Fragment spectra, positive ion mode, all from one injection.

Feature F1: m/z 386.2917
386.292	100	C21H40NO5+ (precursor)
95.086	68	C7H11+
109.102	63	C8H13+
183.175	34	C12H23O+
165.165	31	C12H21+
144.103	20	C7H14NO2+
123.117	18	C9H15+
81.071	16	C6H9+
83.086	12	C6H11+
85.029	9	C4H5O2+
97.101	8	C7H13+
96.089	6
67.055	5	C5H7+
110.105	5
327.218	5	C18H31O5+ loss of C3H9N
184.179	4
145.050	3	C6H9O4+
166.168	3
124.121	1
145.106	1
Likely formula C21H39NO5 ([M+H]+, ion C21H40NO5+). Elutes at 5.4 min.

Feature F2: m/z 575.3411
337.104	100
227.127	76	C12H19O4+
261.109	65
189.111	48	C9H17O4+
387.235	43	C20H35O7+
125.096	39	C8H13O+
171.102	31	C9H15O3+
245.137	30	C12H21O5+
369.224	28	C20H33O6+
365.137	23
338.108	21
415.232	17	C21H35O8+
539.323	15	C29H47O9+ loss of 2 H2O
335.220	15	C20H31O4+
97.101	14	C7H13+
557.330	14	C29H49O10+ loss of H2O
319.202	13
397.222	13	C21H33O7+
153.091	13	C9H13O2+
213.122	12
228.131	9
388.242	9
Tentative composition C29H51O11+. Elutes at 5.8 min.

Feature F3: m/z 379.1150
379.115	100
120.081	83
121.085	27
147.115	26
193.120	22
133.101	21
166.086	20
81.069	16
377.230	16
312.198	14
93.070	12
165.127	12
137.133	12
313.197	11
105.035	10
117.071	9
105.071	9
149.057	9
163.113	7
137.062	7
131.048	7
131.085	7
Low-mass fragments fit 137.133 C10H17+. No formula scored well. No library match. Elutes at 5.6 min.

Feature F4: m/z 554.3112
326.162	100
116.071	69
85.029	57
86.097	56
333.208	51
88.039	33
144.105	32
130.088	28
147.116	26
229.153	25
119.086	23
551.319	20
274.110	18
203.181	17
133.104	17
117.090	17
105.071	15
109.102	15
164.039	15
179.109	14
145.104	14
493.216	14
Low-mass fragments fit 116.071 C5H10NO2+, 109.102 C8H13+, 88.039 C3H6NO2+, 86.097 C5H12N+, 85.029 C4H5O2+. No formula scored well. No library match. Elutes at 5.3 min.

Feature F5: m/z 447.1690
149.061	100	C9H9O2+
149.025	27	C8H5O3+
105.035	22	C7H5O+
163.077	17	C10H11O2+
150.064	10
327.145	8	C16H23O7+
229.069	7	C10H13O6+
227.130	5	C12H19O4+
247.120	4	C11H19O6+
89.060	4	C4H9O2+
235.106	4
125.097	4
245.139	4
259.156	3
241.146	3
139.113	3
189.114	3
138.054	3
193.090	3
171.104	2
106.037	2
445.247	2
Likely formula C23H26O9 ([M+H]+, ion C23H27O9+). Class: Benzene and substituted derivatives. Elutes at 5.2 min.
Chance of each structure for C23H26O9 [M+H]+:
- 7% O=C(OCCOCCOCCOCCOC(=O)c1ccccc1C(=O)O)c1ccccc1 (in silico)
- 4% O=C(OCCOCCOC(=O)c1ccccc1C(=O)OCCOCCO)c1ccccc1 (in silico)
- 89% not listed

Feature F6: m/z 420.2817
95.087	100	C7H11+
402.269	78	C21H40NO4S+ loss of H2O
109.101	65	C8H13+
245.227	57
180.992	56
147.118	55	C11H15+
135.117	52	C10H15+
295.208	50	C18H31OS+
121.101	49	C9H13+
133.101	48	C10H13+
297.222	45	C18H33OS+
120.012	45	C3H6NO2S+
263.237	44	C18H31O+
161.134	42
141.092	41	C8H13O2+
107.085	40	C8H11+
83.088	39
125.097	36	C8H13O+
417.268	35
137.097	34	C9H13O+
137.131	33	C10H17+
145.103	30	C11H13+
Likely formula C21H41NO5S ([M+H]+, ion C21H42NO5S+). A better scan would help confirm this. Elutes at 5.3 min.

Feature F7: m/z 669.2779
669.278	100	C30H46NaO15+ (precursor)
609.256	58
549.234	27
227.144	22	C16H19O+
610.258	19
489.213	14	C24H34NaO9+
169.103	11	C13H13+
429.192	10
550.239	9
287.166	6	C18H23O3+
369.168	6	C20H26NaO5+
228.148	5
611.260	4
309.149	4
185.133	4	C14H17+
490.212	4
230.116	3
430.194	3
95.049	2
340.178	2
288.171	2
551.240	2
Tentative composition C30H46NaO15+. Elutes at 5.3 min.

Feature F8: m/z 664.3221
227.144	100	C16H19O+
169.102	59	C13H13+
287.166	52	C18H23O3+
609.254	39
185.133	26	C14H17+
549.237	23	C28H37O11+
347.187	23	C20H27O5+
95.049	23	C6H7O+
209.134	21	C16H17+
228.148	15
183.119	11	C14H15+
143.084	10	C11H11+
245.152	10	C16H21O2+
489.211	9
407.206	9	C22H31O7+
147.083	8
337.106	8	C20H17O5+
429.191	8
121.065	8	C8H9O+
141.072	7	C11H9+
167.086	7	C13H11+
157.103	7
Tentative composition C30H50NO15+. This ion alone may not settle the call. Elutes at 5.3 min.

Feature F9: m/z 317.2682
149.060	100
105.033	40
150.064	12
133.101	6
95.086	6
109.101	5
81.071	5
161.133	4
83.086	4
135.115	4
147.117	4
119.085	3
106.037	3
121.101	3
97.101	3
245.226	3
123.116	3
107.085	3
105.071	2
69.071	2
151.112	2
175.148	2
Likely formula C18H36O4 ([M+H]+, ion C18H37O4+). Elutes at 5.6 min.

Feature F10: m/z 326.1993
116.072	100	C5H10NO2+
147.118	68	C11H15+
193.124	67	C12H17O2+
264.198	52	C16H26NO2+ loss of CH2O3
308.187	45	C17H26NO4+ loss of H2O
133.102	41	C10H13+
70.066	37	C4H8N+
165.129	31	C11H17O+
105.070	21	C8H9+
109.065	21	C7H9O+
114.056	20	C5H8NO2+
95.086	18	C7H11+
175.113	18	C12H15O+
72.082	18	C4H10N+
81.070	18	C6H9+
119.087	15	C9H11+
151.114	14	C10H15O+
137.060	13	C8H9O2+
91.055	13	C7H7+
118.087	12	C5H12NO2+
107.087	11	C8H11+
98.061	11	C5H8NO+
Likely formula C17H27NO5 ([M+H]+, ion C17H28NO5+). Class: Carboxylic acids and derivatives. A better scan would help confirm this. Elutes at 5.2 min.

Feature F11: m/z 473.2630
120.080	100	C8H10N+
116.070	45	C5H10NO2+
163.075	33	C10H11O2+
261.109	23
105.034	15	C7H5O+
149.023	13	C8H5O3+
193.122	12	C12H17O2+
70.065	9	C4H8N+
121.083	8
147.117	7	C11H15+
455.249	7	C26H35N2O5+ loss of H2O
233.078	7
312.194	6	C20H26NO2+
164.079	5
117.073	5
355.163	5	C20H23N2O4+
165.127	5	C11H17O+
161.035	5	C8H5N2O2+
308.183	4
114.054	4
133.102	4
149.060	4
Tentative composition C26H37N2O6+. A better scan would help confirm this. Elutes at 5.8 min.

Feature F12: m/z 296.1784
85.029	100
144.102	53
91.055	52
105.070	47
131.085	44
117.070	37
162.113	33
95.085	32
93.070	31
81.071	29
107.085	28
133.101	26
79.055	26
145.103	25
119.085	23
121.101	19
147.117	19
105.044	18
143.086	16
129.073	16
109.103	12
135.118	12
Low-mass fragments fit 135.118 C10H15+, 117.070 C9H9+, 109.103 C8H13+, 85.029 C4H5O2+, 81.071 C6H9+, 79.055 C6H7+. No formula scored well. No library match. Elutes at 5.4 min.

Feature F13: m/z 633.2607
299.141	100
633.262	73	C33H37N4O9+ (precursor)
300.145	25
429.170	20
301.120	18
427.155	16
327.137	14
255.115	11
205.098	8	C11H13N2O2+
286.133	7	C19H16N3+
283.110	6
326.127	6
428.156	6
317.118	5	C21H17O3+
273.125	5
190.087	5	C11H12NO2+
411.159	4
285.125	4
430.172	4
227.127	4
302.125	4
287.138	4
Tentative composition C33H37N4O9+. Elutes at 5.3 min.

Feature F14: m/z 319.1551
319.155	100	C18H23O5+ (precursor)
197.119	20	C11H17O3+
149.061	11	C9H9O2+
105.034	7	C7H5O+
150.063	7
123.080	6	C8H11O+
105.072	6
119.085	5	C9H11+
131.087	5	C10H11+
109.103	5	C8H13+
151.068	4
145.102	4	C11H13+
159.086	4
125.098	3
171.120	3
121.103	3
198.119	3
129.072	3	C10H9+
147.083	3
91.056	3	C7H7+
157.102	3	C12H13+
95.051	3	C6H7O+
Tentative composition C18H23O5+. Elutes at 5.1 min.
Chance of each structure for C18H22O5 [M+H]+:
- 21% CC1(C(=O)OCCOC(=O)c2ccccc2)CCC2(C)OC2C1
- 7% COCCCC1OC(=O)C2CC(OC(=O)c3ccccc3)CC12
- 72% not listed

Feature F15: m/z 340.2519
105.034	100	C7H5O+
163.077	99	C10H11O2+
149.061	56	C9H9O2+
85.030	47	C4H5O2+
340.252	26	C19H34NO4+ (precursor)
338.107	13
150.065	12
95.086	12	C7H11+
161.136	10
121.100	10	C9H13+
145.103	10	C11H13+
93.071	10	C7H9+
105.071	9	C8H9+
155.086	9	C12H11+
209.136	9
109.100	8	C8H13+
157.105	8
133.101	8	C10H13+
119.086	8	C9H11+
144.105	8
117.071	7	C9H9+
135.120	7
Composition C19H34NO4+; not identified further. A better scan would help confirm this. Elutes at 5.1 min.

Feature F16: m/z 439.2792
116.070	100	C5H10NO2+
86.096	50	C5H12N+
193.122	21	C12H17O2+
296.222	13	C17H30NO3+
147.116	12	C11H15+
70.066	12	C4H8N+
278.210	8	C17H28NO2+
117.074	7
133.100	6	C10H13+
175.112	4	C12H15O+
210.149	4	C12H20NO2+
324.218	4	C18H30NO4+
165.128	4
211.133	4
107.085	3
297.227	3
233.080	2
105.068	2
137.059	2
Tentative composition C23H39N2O6+. Elutes at 5.7 min.
Chance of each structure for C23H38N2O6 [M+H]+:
- 17% CCC(C)C(NC(=O)CC1CCC(=O)C1CCCCCO)C(=O)N1CCCC1C(=O)O (in silico)
- 83% not listed

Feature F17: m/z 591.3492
591.349	100	C32H51N2O6S+ (precursor)
144.102	17	C7H14NO2+
130.087	15	C6H12NO2+
85.029	9	C4H5O2+
227.129	9	C12H19O4+
411.255	6
349.198	6
131.087	5
133.101	5	C10H13+
245.138	4
145.104	4
148.098	3	C6H14NO3+
93.072	3	C7H9+
204.123	3	C9H18NO4+
388.231	3	C23H34NO2S+
159.118	3	C12H15+
121.100	3	C9H13+
117.071	3	C9H9+
135.117	3	C10H15+
189.112	3	C9H17O4+
119.086	3	C9H11+
589.308	3
Likely formula C32H50N2O6S ([M+H]+, ion C32H51N2O6S+). Elutes at 5.4 min.

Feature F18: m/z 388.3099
85.030	100	C4H5O2+
388.310	88	C21H42NO5+ (precursor)
311.224	26	C18H31O4+ loss of C3H11NO
144.103	16	C7H14NO2+
191.181	9	C14H23+
209.192	8	C14H25O+
121.102	7	C9H13+
135.118	6	C10H15+
86.033	5
109.102	4	C8H13+
312.227	4
149.135	3
95.086	3
107.087	2
157.052	2
83.086	2
145.105	2
111.082	2
125.098	2
A weak lead: CAR 14:0;O, C21H41NO5, [M+H]+. Elutes at 5.1 min.

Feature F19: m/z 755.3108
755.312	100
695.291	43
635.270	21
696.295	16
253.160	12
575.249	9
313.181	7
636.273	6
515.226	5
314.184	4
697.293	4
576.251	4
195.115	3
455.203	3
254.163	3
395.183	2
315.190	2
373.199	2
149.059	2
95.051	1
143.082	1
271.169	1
Losses from the precursor: C2H4O2 to 695.291, C6H12O6 to 575.249. No formula scored well. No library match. Elutes at 5.5 min.

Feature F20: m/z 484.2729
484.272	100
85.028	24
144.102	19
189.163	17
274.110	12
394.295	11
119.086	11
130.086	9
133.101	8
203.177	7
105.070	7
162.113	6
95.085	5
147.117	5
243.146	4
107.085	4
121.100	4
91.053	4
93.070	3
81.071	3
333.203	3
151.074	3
Low-mass fragments fit 81.071 C6H9+. Tentative formulas, best first: C25H42NO6S+, score 0.42. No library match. Elutes at 5.6 min.

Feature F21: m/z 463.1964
463.196	100	C22H32NaO9+ (precursor)
347.112	22	C16H20NaO7+
233.080	5
348.115	4
243.084	3
149.059	2
461.262	2
461.215	2
324.133	2
133.098	1
341.162	1	C17H25O7+
109.103	1
147.116	1
227.124	1	C10H20NaO4+
135.116	1
163.076	1
137.097	1
251.130	1
121.104	1
105.037	1
99.046	1
234.085	1
Likely formula C22H32O9 ([M+Na]+, ion C22H32NaO9+). Elutes at 5.4 min.

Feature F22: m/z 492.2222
163.075	100	C10H11O2+
149.059	73	C9H9O2+
149.023	42	C8H5O3+
105.034	38	C7H5O+
277.067	22
233.077	15
375.136	12
285.120	11	C10H21O9+
164.078	10
381.093	9
129.050	7
295.114	7
489.277	6
188.069	6
490.357	6
105.070	5	C8H9+
150.059	5
95.085	5	C7H11+
150.028	5
119.086	5	C9H11+
193.084	4	C11H13O3+
490.277	4
Likely formula C25H30O9 ([M+NH4]+, ion C25H34NO9+). This ion alone may not settle the call. Elutes at 5.7 min.

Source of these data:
Source: Homo sapiens
Acquired on: maXis
Preparation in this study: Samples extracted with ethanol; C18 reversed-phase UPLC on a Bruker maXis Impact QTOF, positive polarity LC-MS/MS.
Method: C18 RP-UPLC maXis Impact positive mode
Material: feces
Clinical group: healthy late preterm infant
Repository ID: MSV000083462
